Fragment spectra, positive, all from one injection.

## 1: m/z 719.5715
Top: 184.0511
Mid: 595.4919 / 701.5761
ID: A weak lead: SM 34:1;O3, C39H79N2O7P, [M+H]+. This scan alone may not settle the call. Confidence 0.69. Observed at 17.5 min.
Annotated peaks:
184.0511 C12H8O2+•

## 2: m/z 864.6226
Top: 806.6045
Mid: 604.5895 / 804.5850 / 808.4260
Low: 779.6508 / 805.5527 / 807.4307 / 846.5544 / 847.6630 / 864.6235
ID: Tentative composition C46H90NO11S+. This scan alone may not settle the call. Some main peaks are unassigned, so the spectrum may be mixed. Observed at 17.3 min.

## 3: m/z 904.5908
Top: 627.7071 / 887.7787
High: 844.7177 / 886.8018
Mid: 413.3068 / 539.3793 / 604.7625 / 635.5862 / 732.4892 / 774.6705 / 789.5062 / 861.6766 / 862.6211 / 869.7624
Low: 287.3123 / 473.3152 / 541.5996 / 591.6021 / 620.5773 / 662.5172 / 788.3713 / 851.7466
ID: Tentative composition C47H87NO13P+. Some main peaks are unassigned, so the spectrum may be mixed. Observed at 17.1 min.

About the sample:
Organism or sample type: Homo sapiens
MS platform: LTQ Velos ETD
Study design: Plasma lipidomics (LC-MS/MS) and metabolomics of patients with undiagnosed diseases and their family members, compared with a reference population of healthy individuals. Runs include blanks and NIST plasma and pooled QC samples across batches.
Material: blood plasma
Method: LC-MS/MS lipidomics, positive mode
Title: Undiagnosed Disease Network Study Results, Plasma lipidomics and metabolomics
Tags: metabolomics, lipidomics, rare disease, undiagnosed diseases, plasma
